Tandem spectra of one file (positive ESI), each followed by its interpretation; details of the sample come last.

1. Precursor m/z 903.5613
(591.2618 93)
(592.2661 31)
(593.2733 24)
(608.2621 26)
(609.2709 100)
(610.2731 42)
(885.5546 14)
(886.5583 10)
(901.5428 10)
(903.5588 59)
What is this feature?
Ion C55H75N4O7+, likely [M+H]+ of C55H74N4O7; structure open. Elutes at 10.0 min.
Peaks:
903.5588 precursor
886.5583 C55H74N4O6+•
885.5546 C55H73N4O6+ (H2O lost)
609.2709 C35H37N4O6+
608.2621 C37H38NO7+
593.2733 C35H37N4O5+
591.2618 C35H35N4O5+

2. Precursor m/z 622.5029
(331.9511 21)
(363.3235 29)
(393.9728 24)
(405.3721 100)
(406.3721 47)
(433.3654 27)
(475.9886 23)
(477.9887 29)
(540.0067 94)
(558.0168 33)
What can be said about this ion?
Best ion formula, uncertain: C37H68NO6+. This scan alone may not settle the call. Elutes at 9.8 min.

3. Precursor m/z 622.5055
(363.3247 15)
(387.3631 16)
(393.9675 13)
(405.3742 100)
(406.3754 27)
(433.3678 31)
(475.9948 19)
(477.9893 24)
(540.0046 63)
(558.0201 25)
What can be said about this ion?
Best ion formula, uncertain: C37H68NO6+. This scan alone may not settle the call. Elutes at 9.9 min.
Peaks:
433.3678 C28H49O3+
405.3742 C27H49O2+
387.3631 C27H47O+
363.3247 C24H43O2+

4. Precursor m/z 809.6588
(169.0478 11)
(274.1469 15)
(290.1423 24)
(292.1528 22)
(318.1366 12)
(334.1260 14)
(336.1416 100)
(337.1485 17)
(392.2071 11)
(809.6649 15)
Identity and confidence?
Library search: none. No formula scored well. Elutes at 9.9 min.

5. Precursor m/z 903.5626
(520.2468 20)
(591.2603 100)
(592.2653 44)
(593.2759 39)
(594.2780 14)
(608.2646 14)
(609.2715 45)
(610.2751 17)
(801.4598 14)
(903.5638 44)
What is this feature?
Ion C55H75N4O7+, likely [M+H]+ of C55H74N4O7; structure open. Elutes at 9.9 min.
Peaks:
903.5638 precursor
801.4598 C49H61N4O6+
609.2715 C35H37N4O6+
608.2646 C37H38NO7+
593.2759 C35H37N4O5+
591.2603 C35H35N4O5+
520.2468 C34H34NO4+

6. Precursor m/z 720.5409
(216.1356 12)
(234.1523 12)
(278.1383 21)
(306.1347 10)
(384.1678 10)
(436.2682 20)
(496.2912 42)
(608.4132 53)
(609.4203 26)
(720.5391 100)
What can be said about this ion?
Best ion formula, uncertain: C42H74NO8+. Elutes at 9.8 min.
Peaks:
720.5391 precursor
609.4203 C34H59NO8+•
608.4132 C34H58NO8+
496.2912 C26H42NO8+
436.2682 C24H38NO6+
306.1347 C16H20NO5+
278.1383 C15H20NO4+

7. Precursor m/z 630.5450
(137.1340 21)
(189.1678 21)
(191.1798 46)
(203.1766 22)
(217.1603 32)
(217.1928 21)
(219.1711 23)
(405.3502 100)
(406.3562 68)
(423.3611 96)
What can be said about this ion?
Best ion formula, uncertain: C40H72NO4+. This scan alone may not settle the call. Some main peaks are unassigned, so the spectrum may be mixed. Elutes at 10.1 min.

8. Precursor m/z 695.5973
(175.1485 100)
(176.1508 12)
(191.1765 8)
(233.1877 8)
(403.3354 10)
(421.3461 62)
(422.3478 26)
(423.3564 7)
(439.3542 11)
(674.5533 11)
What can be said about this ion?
The ion is C46H79O4+. This scan alone may not settle the call. Elutes at 10.0 min.
Peaks:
421.3461 C30H45O+
175.1485 C13H19+

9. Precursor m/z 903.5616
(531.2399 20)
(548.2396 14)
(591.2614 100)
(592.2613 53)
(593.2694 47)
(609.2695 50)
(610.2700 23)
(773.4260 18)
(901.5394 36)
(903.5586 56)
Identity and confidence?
Best ion formula, uncertain: C55H75N4O7+. This scan alone may not settle the call. Elutes at 10.0 min.
Peaks:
903.5586 precursor
773.4260 C47H57N4O6+
609.2695 C35H37N4O6+
591.2614 C35H35N4O5+
548.2396 C30H34N3O7+

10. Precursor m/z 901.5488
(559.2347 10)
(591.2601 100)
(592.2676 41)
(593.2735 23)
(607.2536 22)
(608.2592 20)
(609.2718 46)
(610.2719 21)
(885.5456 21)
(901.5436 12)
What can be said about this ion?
Best ion formula, uncertain: C55H73N4O7+. Elutes at 9.9 min.
Peaks:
610.2719 C41H38O5+•
609.2718 C35H37N4O6+
607.2536 C35H35N4O6+
593.2735 C35H37N4O5+
592.2676 C37H38NO6+
591.2601 C35H35N4O5+
559.2347 C34H31N4O4+

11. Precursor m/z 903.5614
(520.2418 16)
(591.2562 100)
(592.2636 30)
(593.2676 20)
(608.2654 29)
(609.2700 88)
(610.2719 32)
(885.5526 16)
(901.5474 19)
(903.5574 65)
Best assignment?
Ion C55H75N4O7+, likely [M+H]+ of C55H74N4O7; structure open. Elutes at 10.0 min.

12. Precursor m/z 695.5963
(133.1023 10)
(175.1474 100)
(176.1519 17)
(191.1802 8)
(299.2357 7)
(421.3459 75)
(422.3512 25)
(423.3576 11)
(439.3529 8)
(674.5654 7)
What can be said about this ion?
Best ion formula, uncertain: C46H79O4+. Elutes at 10.0 min.
Peaks:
421.3459 C30H45O+
299.2357 C21H31O+
191.1802 C14H23+
175.1474 C13H19+

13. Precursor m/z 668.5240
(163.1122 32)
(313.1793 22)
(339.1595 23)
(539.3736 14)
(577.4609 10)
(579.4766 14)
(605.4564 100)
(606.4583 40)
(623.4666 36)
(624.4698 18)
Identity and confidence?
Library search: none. Ranked ion formulas (unconfirmed): C35H75NO8P+ (80% of fragment height). Mass differences fit C2H7N to 623.4666. Low-mass fragments fit 163.1122 C11H15O+. Elutes at 10.1 min.

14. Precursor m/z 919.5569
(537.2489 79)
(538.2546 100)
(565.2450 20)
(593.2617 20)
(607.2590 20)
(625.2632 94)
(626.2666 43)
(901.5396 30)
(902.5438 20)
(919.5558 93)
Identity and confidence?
Best ion formula, uncertain: C55H75N4O8+. Elutes at 9.9 min.
Peaks:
625.2632 C35H37N4O7+
607.2590 C37H37NO7+•
565.2450 C33H33N4O5+
538.2546 C29H36N3O7+

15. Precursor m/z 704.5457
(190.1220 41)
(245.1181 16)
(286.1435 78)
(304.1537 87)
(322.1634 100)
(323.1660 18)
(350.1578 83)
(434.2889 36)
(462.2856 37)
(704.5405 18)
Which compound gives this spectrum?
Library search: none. Ranked ion formulas (unconfirmed): C42H74NO7+ (83% of fragment height). Top candidate: [M+H]+ of C42H73NO7. If C42H74NO7+: peaks explained: 462.2856 C26H40NO6+, 434.2889 C25H40NO5+, 350.1578 C18H24NO6+, 322.1634 C17H24NO5+, 304.1537 C17H22NO4+, 286.1435 C17H20NO3+, 245.1181 C15H17O3+, 190.1220 C12H16NO+. Elutes at 10.1 min.

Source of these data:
Organism: Atta texana
Mass spectrometer: maXis
This injection: setting: fungus garden layer D; extract: dichloromethane-methanol (2:1); material: fungus garden; method: C18 reversed phase LC, maXis Q-TOF, ESI positive
Dataset: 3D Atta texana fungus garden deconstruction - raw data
